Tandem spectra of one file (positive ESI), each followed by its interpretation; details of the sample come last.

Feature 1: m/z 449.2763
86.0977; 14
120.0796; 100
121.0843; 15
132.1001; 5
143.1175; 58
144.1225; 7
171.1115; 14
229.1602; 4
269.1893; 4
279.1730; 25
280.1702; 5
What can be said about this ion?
Ion C23H37N4O5+, likely [M+H]+ of C23H36N4O5; structure open. This scan alone may not settle the call. Retention time: 3.9 min.
Assigned peaks: 279.1730 = C20H23O+; 269.1893 = C19H25O+; 143.1175 = C7H15N2O+; 120.0796 = C8H10N+

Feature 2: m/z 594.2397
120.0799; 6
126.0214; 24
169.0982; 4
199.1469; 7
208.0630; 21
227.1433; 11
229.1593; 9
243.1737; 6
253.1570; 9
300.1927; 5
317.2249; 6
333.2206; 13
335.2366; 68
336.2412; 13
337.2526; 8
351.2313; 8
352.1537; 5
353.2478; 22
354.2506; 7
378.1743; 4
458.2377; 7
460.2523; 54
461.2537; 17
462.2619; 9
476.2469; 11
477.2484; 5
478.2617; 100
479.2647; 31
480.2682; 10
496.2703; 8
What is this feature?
Ion C26H44NO10S2+, likely [M+H]+ of C26H43NO10S2; structure open. Retention time: 3.7 min.
Ranked candidates for C26H43NO10S2 [M+H]+: CC(CCC(=O)NCCS(=O)(=O)O)C1CCC2C3C(=O)CC4CC(OS(=O)(=O)O)CCC4(C)C3CC(O)C12C (in silico) (4%); CC(CCC(=O)NCCS(=O)(=O)O)C1CCC2C3C(OS(=O)(=O)O)CC4CC(=O)CCC4(C)C3CC(O)C12C (in silico) (3%); CC(CCC(=O)NCCS(=O)(=O)O)C1CCC2C3C(O)CC4CC(=O)CCC4(C)C3CC(OS(=O)(=O)O)C12C (in silico) (3%); other (90%)
Assigned peaks: 496.2703 = C26H42NO6S+ loss of H2O4S; 478.2617 = C22H40NO10+; 353.2478 = C24H33O2+; 351.2313 = C24H31O2+; 337.2526 = C24H33O+; 335.2366 = C24H31O+; 333.2206 = C24H29O+; 317.2249 = C24H29+; 243.1737 = C17H23O+; 229.1593 = C16H21O+; 227.1433 = C16H19O+; 208.0630 = C7H14NO4S+; 199.1469 = C15H19+; 126.0214 = C2H8NO3S+; 120.0799 = C8H10N+

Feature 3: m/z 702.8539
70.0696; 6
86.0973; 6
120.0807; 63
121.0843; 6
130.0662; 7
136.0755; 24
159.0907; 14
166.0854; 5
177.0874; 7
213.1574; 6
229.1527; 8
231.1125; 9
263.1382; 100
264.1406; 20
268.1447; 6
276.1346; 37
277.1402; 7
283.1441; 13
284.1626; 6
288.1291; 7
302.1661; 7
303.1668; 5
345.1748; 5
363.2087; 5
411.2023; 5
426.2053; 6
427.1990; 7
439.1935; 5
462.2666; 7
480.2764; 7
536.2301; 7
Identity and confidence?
Low-mass fragments fit 159.0907 C10H11N2+, 136.0755 C8H10NO+, 120.0807 C8H10N+. Often a marker: 136.0755 (tyrosine immonium), 120.0807 (phenylalanine immonium); isomers are possible. Retention time: 4.0 min.

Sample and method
Source: Mus musculus
MS platform: impact
Study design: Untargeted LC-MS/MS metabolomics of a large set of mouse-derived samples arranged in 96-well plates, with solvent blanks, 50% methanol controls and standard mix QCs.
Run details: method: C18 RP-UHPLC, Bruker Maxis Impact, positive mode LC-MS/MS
